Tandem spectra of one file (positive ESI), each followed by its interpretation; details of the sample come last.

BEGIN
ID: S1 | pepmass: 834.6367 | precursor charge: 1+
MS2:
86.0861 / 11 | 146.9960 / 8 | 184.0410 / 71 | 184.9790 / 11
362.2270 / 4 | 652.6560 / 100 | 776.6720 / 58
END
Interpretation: Best ion formula, uncertain: C49H89NO7P+. This scan alone may not settle the call. RT = 32.1 min

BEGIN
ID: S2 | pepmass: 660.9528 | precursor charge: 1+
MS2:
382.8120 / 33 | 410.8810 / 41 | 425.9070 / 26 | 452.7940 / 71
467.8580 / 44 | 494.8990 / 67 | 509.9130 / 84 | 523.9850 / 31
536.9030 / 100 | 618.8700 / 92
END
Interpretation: Reads as inorganic or metal-containing ion. Confidence 0.65. RT = 32.1 min

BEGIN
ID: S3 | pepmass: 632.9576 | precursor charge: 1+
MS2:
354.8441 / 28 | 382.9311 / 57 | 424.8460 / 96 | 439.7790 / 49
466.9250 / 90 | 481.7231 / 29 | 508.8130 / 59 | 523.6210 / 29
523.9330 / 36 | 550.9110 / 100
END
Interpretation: Reads as inorganic or metal-containing ion. Confidence 0.65. RT = 32.1 min

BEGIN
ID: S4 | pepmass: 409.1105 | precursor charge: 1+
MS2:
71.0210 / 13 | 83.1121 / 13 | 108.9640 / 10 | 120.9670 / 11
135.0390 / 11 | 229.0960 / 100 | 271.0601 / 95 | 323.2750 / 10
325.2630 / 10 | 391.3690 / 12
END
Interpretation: Not annotated. RT = 32.1 min

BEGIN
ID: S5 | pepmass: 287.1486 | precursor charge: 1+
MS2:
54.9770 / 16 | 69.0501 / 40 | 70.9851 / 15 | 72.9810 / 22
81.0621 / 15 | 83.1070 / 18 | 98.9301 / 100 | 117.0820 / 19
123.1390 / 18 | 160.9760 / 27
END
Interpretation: Not annotated. RT = 32.1 min

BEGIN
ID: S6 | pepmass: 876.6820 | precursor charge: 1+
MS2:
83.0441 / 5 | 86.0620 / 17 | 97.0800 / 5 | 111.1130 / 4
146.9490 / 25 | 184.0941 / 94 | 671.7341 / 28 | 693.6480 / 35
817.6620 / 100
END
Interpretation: Best ion formula, uncertain: C52H95NO7P+. This scan alone may not settle the call. RT = 32.1 min

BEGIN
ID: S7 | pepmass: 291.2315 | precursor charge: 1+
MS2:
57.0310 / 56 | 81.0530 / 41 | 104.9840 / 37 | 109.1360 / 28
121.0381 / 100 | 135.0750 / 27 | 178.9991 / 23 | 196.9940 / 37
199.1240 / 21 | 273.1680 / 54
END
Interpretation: Best ion formula, uncertain: C19H31O2+. This scan alone may not settle the call. Much of the strong signal is not assigned to this ion. RT = 32.1 min

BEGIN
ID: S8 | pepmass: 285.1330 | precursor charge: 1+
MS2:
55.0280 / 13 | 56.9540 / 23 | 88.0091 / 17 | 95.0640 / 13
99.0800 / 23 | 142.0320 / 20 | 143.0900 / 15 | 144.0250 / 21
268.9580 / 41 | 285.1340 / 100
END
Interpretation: No confident match or formula. RT = 32.1 min

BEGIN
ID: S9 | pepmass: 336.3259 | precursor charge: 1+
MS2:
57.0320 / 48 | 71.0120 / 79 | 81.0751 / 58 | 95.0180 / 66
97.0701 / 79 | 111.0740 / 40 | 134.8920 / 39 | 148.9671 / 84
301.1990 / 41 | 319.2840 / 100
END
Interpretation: Unknown. RT = 32.1 min

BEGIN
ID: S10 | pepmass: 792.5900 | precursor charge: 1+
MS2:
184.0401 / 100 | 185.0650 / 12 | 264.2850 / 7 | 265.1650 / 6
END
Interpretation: Best ion formula, uncertain: C46H83NO7P+. RT = 32.1 min

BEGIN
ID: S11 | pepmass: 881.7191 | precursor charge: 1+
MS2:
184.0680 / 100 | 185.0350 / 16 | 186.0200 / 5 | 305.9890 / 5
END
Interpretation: Best ion formula, uncertain: C52H99NO7P+. The selected precursor is its M+1 isotope peak. RT = 32.1 min

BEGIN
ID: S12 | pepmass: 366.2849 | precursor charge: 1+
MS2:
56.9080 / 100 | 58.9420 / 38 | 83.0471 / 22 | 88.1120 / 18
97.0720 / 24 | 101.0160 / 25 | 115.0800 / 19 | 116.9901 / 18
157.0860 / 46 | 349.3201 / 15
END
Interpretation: Not annotated. RT = 32.2 min

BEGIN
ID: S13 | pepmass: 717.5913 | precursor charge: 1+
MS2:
146.9770 / 11 | 184.0511 / 100 | 428.6530 / 11 | 470.7850 / 19
512.9200 / 15 | 523.7370 / 12 | 566.0000 / 7 | 580.9241 / 11
593.5980 / 12 C38H77N2O2+ | 607.9921 / 15
END
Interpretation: A weak lead: PE-Cer 38:1;O2, C40H81N2O6P, [M+H]+. Confidence 0.57. RT = 32.2 min

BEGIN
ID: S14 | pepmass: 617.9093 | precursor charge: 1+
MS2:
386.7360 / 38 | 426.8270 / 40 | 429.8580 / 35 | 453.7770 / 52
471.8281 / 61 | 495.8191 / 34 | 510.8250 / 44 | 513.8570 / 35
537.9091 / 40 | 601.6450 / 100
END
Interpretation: Reads as inorganic or metal-containing ion. Confidence 0.65. RT = 32.2 min

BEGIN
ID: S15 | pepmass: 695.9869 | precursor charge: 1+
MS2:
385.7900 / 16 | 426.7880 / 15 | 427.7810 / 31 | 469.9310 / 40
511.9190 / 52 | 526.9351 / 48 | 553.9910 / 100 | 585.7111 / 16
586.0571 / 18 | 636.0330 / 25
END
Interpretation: Reads as inorganic or metal-containing ion. Confidence 0.65. RT = 32.2 min

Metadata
Species: Homo sapiens
Mass spectrometer: Orbitrap Eclipse
Preparation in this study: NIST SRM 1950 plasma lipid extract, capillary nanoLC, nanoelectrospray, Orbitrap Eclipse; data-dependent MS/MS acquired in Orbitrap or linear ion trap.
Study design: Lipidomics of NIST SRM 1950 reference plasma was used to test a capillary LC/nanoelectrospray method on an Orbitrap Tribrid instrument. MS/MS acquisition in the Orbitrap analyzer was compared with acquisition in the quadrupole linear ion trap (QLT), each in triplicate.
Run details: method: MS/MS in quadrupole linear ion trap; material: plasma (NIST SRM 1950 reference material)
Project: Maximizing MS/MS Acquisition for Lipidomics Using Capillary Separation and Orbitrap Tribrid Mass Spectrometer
Keywords: lipidomics, nanoLC, tribrid instrument
